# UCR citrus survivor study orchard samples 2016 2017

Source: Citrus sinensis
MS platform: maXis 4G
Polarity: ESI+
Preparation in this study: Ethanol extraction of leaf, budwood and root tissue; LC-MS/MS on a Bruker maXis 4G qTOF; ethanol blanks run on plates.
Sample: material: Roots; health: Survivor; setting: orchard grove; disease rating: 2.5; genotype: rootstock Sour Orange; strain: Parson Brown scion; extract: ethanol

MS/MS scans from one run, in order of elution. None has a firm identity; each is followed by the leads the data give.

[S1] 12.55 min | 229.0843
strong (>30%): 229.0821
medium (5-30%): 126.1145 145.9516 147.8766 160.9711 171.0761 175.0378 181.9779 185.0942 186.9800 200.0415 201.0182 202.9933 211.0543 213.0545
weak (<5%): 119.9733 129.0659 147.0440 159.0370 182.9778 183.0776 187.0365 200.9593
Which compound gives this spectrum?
Ion formula C14H13O3+; adduct and structure open. A better scan would help confirm this.

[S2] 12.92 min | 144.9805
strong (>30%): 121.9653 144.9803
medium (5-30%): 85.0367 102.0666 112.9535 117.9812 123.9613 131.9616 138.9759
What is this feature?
Reads as inorganic or metal-containing ion. Confidence 0.80.

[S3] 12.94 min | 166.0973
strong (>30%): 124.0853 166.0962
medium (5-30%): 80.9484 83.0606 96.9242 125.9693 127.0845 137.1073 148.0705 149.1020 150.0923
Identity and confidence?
Best ion formula, uncertain: C8H12N3O+. A better scan would help confirm this.

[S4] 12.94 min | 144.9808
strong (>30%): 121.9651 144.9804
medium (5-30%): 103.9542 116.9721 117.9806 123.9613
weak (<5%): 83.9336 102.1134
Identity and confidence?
Reads as inorganic or metal-containing ion. Confidence 0.80.

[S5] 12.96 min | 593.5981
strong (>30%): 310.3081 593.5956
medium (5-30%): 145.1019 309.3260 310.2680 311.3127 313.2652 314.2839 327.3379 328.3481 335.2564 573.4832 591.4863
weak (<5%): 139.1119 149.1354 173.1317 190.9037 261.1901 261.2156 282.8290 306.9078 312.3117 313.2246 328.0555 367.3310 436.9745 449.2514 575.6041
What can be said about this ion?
Best ion formula, uncertain: C38H77N2O2+. Class: Fatty Acyls. Confidence 0.66.
Peak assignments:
309.3260 C20H41N2+
310.3081 C20H40NO+
314.2839 C22H36N+
593.5956 C38H77N2O2+ (precursor)
Chance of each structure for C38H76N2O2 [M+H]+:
CCCCCCCCCCCCCCCCCC(=O)NCCNC(=O)CCCCCCCCCCCCCCCCC 0.48
not listed 0.52

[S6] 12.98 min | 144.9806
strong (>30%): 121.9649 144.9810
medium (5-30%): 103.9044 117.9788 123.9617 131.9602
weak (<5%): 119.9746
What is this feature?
Reads as inorganic or metal-containing ion. Confidence 0.80.

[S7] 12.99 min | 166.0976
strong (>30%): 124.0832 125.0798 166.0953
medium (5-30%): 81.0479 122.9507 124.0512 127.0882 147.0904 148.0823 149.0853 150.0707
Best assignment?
Ion formula C8H12N3O+; adduct and structure open. A better scan would help confirm this.

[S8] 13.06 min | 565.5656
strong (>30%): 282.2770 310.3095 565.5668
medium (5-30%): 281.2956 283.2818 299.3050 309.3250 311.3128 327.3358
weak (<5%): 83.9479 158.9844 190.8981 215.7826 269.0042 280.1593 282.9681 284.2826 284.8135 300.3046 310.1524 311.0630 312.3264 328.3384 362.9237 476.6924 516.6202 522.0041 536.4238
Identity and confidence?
Likely N-[2-(hexadecanoylamino)ethyl]octadecanamide, CCCCCCCCCCCCCCCCCC(=O)NCCNC(=O)CCCCCCCCCCCCCCC or a close isomer (C36H72N2O2, [M+H]+). Class: Fatty Acyls. Confidence 0.73.
Peak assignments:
282.2770 C18H36NO+
299.3050 C18H39N2O+
309.3250 C20H41N2+
310.3095 C20H40NO+
327.3358 C20H43N2O+
565.5668 C36H73N2O2+ (precursor)
Chance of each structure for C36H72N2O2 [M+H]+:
N-[2-(hexadecanoylamino)ethyl]octadecanamide, CCCCCCCCCCCCCCCCCC(=O)NCCNC(=O)CCCCCCCCCCCCCCC 0.73
not listed 0.27

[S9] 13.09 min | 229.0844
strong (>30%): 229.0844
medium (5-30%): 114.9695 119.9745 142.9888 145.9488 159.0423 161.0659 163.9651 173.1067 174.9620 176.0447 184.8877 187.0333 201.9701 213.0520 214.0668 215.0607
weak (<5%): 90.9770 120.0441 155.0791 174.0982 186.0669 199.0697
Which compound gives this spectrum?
Ion formula C14H13O3+; adduct and structure open. A better scan would help confirm this.

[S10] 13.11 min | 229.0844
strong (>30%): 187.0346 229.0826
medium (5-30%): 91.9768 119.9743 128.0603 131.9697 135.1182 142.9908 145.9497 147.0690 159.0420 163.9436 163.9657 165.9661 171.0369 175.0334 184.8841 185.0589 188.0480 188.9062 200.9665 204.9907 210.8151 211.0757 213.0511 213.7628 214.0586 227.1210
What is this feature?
Ion formula C14H13O3+; adduct and structure open. A better scan would help confirm this.

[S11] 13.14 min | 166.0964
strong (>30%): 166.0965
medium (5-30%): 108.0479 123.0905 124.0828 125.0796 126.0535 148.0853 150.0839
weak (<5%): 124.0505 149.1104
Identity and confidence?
Best ion formula, uncertain: C8H12N3O+. A better scan would help confirm this.

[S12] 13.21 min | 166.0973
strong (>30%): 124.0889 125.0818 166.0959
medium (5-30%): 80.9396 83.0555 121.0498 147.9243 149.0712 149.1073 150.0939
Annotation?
Ion formula C8H12N3O+; adduct and structure open. A better scan would help confirm this.

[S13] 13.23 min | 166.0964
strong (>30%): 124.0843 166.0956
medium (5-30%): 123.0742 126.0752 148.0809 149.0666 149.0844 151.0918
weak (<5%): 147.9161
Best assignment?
Best ion formula, uncertain: C8H12N3O+.

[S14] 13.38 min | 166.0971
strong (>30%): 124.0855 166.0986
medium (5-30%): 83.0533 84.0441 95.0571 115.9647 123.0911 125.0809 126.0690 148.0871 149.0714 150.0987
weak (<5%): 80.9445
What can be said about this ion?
Mass differences fit C2H2O to 124.0855, HNCO to 123.0911. Fragments with one fitting formula: 123.0911 C7H11N2+, 84.0441 C4H6NO+.

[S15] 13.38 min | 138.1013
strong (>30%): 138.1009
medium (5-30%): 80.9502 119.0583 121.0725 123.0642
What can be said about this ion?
Best ion formula, uncertain: C7H12N3+. A better scan would help confirm this.
